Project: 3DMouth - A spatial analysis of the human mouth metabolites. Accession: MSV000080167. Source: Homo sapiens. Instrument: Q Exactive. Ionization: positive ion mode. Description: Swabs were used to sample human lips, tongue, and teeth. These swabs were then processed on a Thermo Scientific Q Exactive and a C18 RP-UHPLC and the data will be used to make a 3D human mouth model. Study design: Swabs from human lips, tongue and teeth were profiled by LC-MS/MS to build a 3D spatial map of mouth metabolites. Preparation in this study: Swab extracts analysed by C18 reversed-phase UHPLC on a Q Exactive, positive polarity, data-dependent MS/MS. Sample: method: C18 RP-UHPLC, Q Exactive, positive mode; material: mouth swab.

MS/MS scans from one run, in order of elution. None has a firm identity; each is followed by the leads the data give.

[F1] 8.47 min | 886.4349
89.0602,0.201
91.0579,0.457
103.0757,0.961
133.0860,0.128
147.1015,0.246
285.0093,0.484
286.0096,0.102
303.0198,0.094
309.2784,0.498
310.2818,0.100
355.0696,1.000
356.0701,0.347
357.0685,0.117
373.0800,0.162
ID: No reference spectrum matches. Formula: undetermined. Fragments with one fitting formula: 103.0757 C5H11O2+, 89.0602 C4H9O2+. Possible markers: 89.0602 (polyethylene glycol unit).

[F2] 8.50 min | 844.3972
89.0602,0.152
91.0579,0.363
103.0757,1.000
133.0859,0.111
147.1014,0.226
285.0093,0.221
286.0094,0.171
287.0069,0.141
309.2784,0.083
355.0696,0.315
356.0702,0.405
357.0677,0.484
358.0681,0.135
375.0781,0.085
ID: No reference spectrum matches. Formula: undetermined. Fragments with one fitting formula: 103.0757 C5H11O2+, 89.0602 C4H9O2+. Possible markers: 89.0602 (polyethylene glycol unit).

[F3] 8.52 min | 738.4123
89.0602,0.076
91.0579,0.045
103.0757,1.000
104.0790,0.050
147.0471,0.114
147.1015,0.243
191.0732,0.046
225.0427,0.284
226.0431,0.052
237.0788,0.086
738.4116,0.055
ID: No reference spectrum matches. Formula: undetermined. Fragments with one fitting formula: 103.0757 C5H11O2+, 89.0602 C4H9O2+.

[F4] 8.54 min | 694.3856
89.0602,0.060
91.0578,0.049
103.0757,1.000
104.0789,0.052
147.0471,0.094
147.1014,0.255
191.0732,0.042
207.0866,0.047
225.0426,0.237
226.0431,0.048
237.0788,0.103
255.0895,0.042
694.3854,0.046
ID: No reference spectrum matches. Formula: undetermined. Fragments with one fitting formula: 103.0757 C5H11O2+, 89.0602 C4H9O2+.

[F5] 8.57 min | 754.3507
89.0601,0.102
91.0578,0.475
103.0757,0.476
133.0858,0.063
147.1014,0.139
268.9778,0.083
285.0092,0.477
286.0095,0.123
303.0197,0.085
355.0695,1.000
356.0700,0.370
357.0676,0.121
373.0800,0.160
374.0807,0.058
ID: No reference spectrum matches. Formula: undetermined. Fragments with one fitting formula: 103.0757 C5H11O2+, 89.0601 C4H9O2+.

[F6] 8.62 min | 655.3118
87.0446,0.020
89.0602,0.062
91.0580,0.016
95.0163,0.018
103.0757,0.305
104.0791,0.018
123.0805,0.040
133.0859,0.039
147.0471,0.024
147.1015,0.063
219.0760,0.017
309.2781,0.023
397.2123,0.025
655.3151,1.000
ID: Tentative composition C37H43N4O7+. The call may need more than this one scan. Estimated probability 0.61.

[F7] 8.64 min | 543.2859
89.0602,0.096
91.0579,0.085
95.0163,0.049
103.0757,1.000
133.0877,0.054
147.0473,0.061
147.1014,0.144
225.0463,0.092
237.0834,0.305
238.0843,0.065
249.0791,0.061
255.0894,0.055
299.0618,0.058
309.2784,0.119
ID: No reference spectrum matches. Formula: undetermined. Fragments with one fitting formula: 103.0757 C5H11O2+, 89.0602 C4H9O2+.

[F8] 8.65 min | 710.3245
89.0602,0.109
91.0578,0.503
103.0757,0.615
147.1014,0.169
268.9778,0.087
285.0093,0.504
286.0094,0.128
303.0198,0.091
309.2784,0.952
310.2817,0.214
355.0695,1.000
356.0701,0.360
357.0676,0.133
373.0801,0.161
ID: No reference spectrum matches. Formula: undetermined. Fragments with one fitting formula: 103.0757 C5H11O2+, 89.0602 C4H9O2+.

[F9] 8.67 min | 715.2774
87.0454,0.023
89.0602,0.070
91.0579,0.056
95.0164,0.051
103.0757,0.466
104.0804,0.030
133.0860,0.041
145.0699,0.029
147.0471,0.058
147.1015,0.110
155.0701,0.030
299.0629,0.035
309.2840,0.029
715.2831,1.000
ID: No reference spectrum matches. Formula: undetermined. Fragments with one fitting formula: 103.0757 C5H11O2+, 89.0602 C4H9O2+.

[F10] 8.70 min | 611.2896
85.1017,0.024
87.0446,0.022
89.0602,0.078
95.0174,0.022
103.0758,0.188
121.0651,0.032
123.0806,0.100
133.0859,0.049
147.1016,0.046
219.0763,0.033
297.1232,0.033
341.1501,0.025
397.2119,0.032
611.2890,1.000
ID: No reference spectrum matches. Formula: undetermined. Fragments with one fitting formula: 121.0651 C8H9O+, 103.0758 C5H11O2+, 89.0602 C4H9O2+, 87.0446 C4H7O2+, 85.1017 C6H13+. Possible markers: 89.0602 (polyethylene glycol unit).

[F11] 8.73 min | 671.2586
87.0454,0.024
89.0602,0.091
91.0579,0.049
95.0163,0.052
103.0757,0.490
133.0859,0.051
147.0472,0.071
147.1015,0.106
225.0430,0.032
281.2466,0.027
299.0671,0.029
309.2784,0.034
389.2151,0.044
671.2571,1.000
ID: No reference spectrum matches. Formula: undetermined. Fragments with one fitting formula: 103.0757 C5H11O2+, 89.0602 C4H9O2+. Possible markers: 89.0602 (polyethylene glycol unit).

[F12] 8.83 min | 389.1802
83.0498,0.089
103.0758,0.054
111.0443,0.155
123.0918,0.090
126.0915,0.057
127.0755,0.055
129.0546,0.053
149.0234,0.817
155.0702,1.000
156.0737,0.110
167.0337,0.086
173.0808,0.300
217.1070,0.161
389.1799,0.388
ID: Fragments: 217.1070 C10H17O5+, 149.0234 C8H5O3+, 111.0443 C6H7O2+. Tentatively 1,4,7,14,17-pentaoxacyclotricosane-8,13,18,23-tetrone, O=C1CCCCC(=O)OCCOC(=O)CCCCC(=O)OCCOCCO1 (C18H28O9, [M+H]+). Estimated probability 0.65.
Structure candidates for C18H28O9 [M+H]+, most likely first: 1,4,7,14,17-pentaoxacyclotricosane-8,13,18,23-tetrone, O=C1CCCCC(=O)OCCOC(=O)CCCCC(=O)OCCOCCO1: 0.65 | other: 0.35

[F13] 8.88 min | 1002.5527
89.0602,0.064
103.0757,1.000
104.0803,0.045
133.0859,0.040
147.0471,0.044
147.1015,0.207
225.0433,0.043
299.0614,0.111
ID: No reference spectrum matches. Formula: undetermined. Fragments with one fitting formula: 103.0757 C5H11O2+, 89.0602 C4H9O2+.

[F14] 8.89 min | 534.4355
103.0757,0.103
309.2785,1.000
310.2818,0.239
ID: Ion C29H60NO7+, likely [M+NH4]+ of C29H56O7; structure open. Some main peaks are unassigned, so the spectrum may be mixed.

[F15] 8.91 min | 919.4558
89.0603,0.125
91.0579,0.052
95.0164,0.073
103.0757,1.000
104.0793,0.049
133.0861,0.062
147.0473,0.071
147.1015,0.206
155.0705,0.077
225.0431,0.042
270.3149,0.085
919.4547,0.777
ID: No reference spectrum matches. Formula: undetermined. Fragments with one fitting formula: 103.0757 C5H11O2+, 89.0603 C4H9O2+.

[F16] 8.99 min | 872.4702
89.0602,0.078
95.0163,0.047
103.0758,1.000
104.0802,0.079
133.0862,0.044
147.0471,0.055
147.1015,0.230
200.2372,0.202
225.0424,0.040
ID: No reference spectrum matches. Formula: undetermined. Fragments with one fitting formula: 103.0758 C5H11O2+, 89.0602 C4H9O2+.

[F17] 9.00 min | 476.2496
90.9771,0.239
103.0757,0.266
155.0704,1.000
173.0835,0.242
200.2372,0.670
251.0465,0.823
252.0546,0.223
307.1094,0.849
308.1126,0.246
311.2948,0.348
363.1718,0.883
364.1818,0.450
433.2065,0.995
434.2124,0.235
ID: Tentative composition C23H34N5O6+. The call may need more than this one scan.

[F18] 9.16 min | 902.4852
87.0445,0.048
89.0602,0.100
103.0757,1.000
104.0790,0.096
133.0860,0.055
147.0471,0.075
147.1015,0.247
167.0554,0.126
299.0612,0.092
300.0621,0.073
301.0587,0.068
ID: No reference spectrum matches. Formula: undetermined. Fragments with one fitting formula: 103.0757 C5H11O2+, 89.0602 C4H9O2+.

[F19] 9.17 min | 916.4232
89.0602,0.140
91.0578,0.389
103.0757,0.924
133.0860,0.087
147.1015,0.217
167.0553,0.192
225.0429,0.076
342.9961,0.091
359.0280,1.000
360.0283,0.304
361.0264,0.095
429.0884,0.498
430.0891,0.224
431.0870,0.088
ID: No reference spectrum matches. Formula: undetermined. Fragments with one fitting formula: 103.0757 C5H11O2+, 89.0602 C4H9O2+.

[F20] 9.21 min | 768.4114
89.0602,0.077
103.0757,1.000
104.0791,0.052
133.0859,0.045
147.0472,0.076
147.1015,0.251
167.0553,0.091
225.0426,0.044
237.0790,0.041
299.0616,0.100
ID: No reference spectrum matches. Formula: undetermined. Fragments with one fitting formula: 103.0757 C5H11O2+, 89.0602 C4H9O2+.

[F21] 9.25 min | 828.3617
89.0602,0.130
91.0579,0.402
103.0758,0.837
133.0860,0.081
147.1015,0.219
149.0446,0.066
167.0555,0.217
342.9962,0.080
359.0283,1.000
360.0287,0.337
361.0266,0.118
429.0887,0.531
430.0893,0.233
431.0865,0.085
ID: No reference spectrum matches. Formula: undetermined. Fragments with one fitting formula: 103.0758 C5H11O2+, 89.0602 C4H9O2+.

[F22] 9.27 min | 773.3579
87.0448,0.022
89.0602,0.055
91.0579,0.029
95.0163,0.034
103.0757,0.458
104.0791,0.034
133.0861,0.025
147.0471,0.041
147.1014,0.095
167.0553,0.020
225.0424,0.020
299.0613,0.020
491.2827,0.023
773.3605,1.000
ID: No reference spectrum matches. Formula: undetermined. Fragments with one fitting formula: 103.0757 C5H11O2+, 89.0602 C4H9O2+.

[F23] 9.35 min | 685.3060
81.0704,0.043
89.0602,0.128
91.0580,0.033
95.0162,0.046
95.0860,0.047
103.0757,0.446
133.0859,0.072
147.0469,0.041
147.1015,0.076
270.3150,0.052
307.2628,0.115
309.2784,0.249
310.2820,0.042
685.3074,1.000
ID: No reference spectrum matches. Formula: undetermined. Fragments with one fitting formula: 103.0757 C5H11O2+, 95.0860 C7H11+, 89.0602 C4H9O2+, 81.0704 C6H9+. Possible markers: 89.0602 (polyethylene glycol unit).

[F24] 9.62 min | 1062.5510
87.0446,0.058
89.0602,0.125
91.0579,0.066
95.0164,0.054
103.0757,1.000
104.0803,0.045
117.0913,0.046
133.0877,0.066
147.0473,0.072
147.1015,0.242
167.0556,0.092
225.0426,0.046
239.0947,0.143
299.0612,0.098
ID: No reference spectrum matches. Formula: undetermined. Fragments with one fitting formula: 103.0757 C5H11O2+, 89.0602 C4H9O2+, 87.0446 C4H7O2+.

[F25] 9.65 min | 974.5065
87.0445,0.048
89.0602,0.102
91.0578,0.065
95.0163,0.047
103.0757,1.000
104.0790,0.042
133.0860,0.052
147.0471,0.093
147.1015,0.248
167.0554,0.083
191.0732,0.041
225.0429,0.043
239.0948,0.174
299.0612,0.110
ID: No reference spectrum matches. Formula: undetermined. Fragments with one fitting formula: 103.0757 C5H11O2+, 89.0602 C4H9O2+.

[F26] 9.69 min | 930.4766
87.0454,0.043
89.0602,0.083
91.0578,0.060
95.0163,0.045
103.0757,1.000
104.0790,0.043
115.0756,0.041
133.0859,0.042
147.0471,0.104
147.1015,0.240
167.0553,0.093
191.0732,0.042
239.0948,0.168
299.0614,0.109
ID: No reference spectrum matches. Formula: undetermined. Fragments with one fitting formula: 103.0757 C5H11O2+, 89.0602 C4H9O2+.

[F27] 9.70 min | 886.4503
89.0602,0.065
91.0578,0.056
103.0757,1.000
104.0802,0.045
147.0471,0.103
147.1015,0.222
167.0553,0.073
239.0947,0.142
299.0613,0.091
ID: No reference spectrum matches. Formula: undetermined. Fragments with one fitting formula: 103.0757 C5H11O2+, 89.0602 C4H9O2+.

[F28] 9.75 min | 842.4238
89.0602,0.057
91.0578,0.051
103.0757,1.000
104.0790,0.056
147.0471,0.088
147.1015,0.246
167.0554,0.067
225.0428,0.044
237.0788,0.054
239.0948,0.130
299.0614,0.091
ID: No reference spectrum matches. Formula: undetermined. Fragments with one fitting formula: 103.0757 C5H11O2+, 89.0602 C4H9O2+.

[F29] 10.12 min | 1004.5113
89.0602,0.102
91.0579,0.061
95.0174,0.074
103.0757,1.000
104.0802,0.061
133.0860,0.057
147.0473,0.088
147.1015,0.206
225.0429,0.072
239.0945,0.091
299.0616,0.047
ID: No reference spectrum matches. Formula: undetermined. Fragments with one fitting formula: 103.0757 C5H11O2+, 89.0602 C4H9O2+.
